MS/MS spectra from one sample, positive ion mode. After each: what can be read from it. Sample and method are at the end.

dict(id=1, precursor_mz=242.1487, peaks=[(225.123, 100, "C11H17N2O3+ loss of NH3"), (242.149, 40, "precursor"), (197.129, 30, "C10H17N2O2+ loss of CH3NO"), (226.123, 11), (215.135, 10), (141.065, 4, "C6H9N2O2+"), (86.098, 4), (129.069, 2), (157.109, 2), (239.153, 2), (198.128, 2)])
Annotation: [M+H]+ of C11H19N3O3; probably CC(C)CC1NC(=O)C(CCC(N)=O)NC1=O or a near isomer. Likely class: Carboxylic acids and derivatives. (p = 0.71). Retention 105 s.
Chance of each structure for C11H19N3O3 [M+H]+: CC(C)CC1NC(=O)C(CCC(N)=O)NC1=O, p=71%; other, p=29%

dict(id=2, precursor_mz=378.2011, peaks=[(263.139, 100, "C14H19N2O3+"), (116.070, 92, "C5H10NO2+"), (235.144, 49, "C13H19N2O2+"), (376.186, 34), (261.121, 32, "C14H17N2O3+"), (378.198, 27, "precursor"), (233.129, 20, "C13H17N2O2+"), (136.076, 16, "C8H10NO+"), (264.143, 15), (236.147, 8), (247.147, 7), (117.075, 7), (110.072, 6, "C5H8N3+"), (262.134, 5, "C17H16N3+")])
Annotation: Tentatively Tyr-Val-Pro, CC(C)C(NC(=O)C(N)Cc1ccc(O)cc1)C(=O)N1CCCC1C(=O)O or a related isomer (C19H27N3O5, [M+H]+). (p = 0.65). Retention 111 s.
Chance of each structure for C19H27N3O5 [M+H]+: Tyr-Val-Pro, CC(C)C(NC(=O)C(N)Cc1ccc(O)cc1)C(=O)N1CCCC1C(=O)O, p=65%; Val-Tyr-Pro, CC(C)C(N)C(=O)NC(Cc1ccc(O)cc1)C(=O)N1CCCC1C(=O)O, p=12%; other, p=23%

dict(id=3, precursor_mz=242.1484, peaks=[(225.122, 100, "C11H17N2O3+ loss of NH3"), (197.128, 51, "C10H17N2O2+ loss of CH3NO"), (242.149, 42, "precursor"), (226.126, 26), (215.138, 7, "C10H19N2O3+ loss of HCN"), (141.067, 6, "C6H9N2O2+"), (86.094, 4), (198.126, 4), (147.074, 3), (197.089, 3), (169.132, 3), (185.105, 3), (225.071, 3), (180.102, 2)])
Annotation: [M+H]+ of C11H19N3O3; probably CC(C)CC1NC(=O)C(CCC(N)=O)NC1=O or a near isomer. (p = 0.70). Retention 107 s.
Chance of each structure for C11H19N3O3 [M+H]+: CC(C)CC1NC(=O)C(CCC(N)=O)NC1=O, p=70%; other, p=30%

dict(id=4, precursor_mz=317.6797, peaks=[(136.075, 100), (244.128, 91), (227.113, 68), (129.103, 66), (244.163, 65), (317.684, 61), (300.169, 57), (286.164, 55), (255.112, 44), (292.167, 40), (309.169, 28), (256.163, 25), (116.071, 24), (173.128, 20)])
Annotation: Small ions: 116.071 C5H10NO2+. No formula scored well. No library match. Retention 114 s.

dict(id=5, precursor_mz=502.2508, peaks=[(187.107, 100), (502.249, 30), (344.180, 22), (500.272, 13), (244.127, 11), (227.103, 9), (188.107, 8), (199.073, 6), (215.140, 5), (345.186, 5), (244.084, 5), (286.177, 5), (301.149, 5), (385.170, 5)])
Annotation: Tentative formulas, best first: C26H36N3O7+, score 0.12. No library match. Retention 106 s.

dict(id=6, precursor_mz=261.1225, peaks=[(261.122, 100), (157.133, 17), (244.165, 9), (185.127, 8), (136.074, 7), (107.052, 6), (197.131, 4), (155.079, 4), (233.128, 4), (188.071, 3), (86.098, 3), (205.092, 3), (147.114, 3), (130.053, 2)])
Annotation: Ion formula C14H17N2O3+; adduct and structure open. Retention 109 s.

dict(id=7, precursor_mz=192.1374, peaks=[(192.137, 100, "precursor"), (105.071, 28, "C8H9+ loss of C4H9NO"), (174.124, 4), (106.073, 2), (122.102, 1), (91.053, 1, "C7H7+"), (174.008, 1), (173.056, 1), (175.097, 1), (91.868, 1)])
Annotation: Ion formula C12H18NO+; adduct and structure open. Likely class: Benzene and substituted derivatives. This scan alone may not settle the call. (p = 0.94). Retention 108 s.

dict(id=8, precursor_mz=378.2018, peaks=[(263.140, 100, "C14H19N2O3+"), (116.071, 91, "C5H10NO2+"), (235.145, 64, "C13H19N2O2+"), (136.076, 36, "C8H10NO+"), (378.205, 24, "precursor"), (261.123, 16, "C14H17N2O3+"), (376.184, 13), (264.138, 10, "C18H18NO+"), (173.090, 9, "C7H13N2O3+"), (376.220, 8), (271.179, 8, "C17H23N2O+"), (117.072, 7), (263.088, 6, "C14H15O5+"), (236.149, 5)])
Annotation: [M+H]+ of C19H27N3O5; probably Tyr-Val-Pro, CC(C)C(NC(=O)C(N)Cc1ccc(O)cc1)C(=O)N1CCCC1C(=O)O or a near isomer. (p = 0.74). Retention 113 s.
Chance of each structure for C19H27N3O5 [M+H]+: Tyr-Val-Pro, CC(C)C(NC(=O)C(N)Cc1ccc(O)cc1)C(=O)N1CCCC1C(=O)O, p=74%; other, p=26%

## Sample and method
Species: Staphylococcus epidermidis
MS platform: maXis
Material: bacterial culture supernatant extract
Setting: healthy human skin isolate
Extract: methanol
Medium: Tryptic Soy Broth
Project: Staphylococcus healthy skin isolates
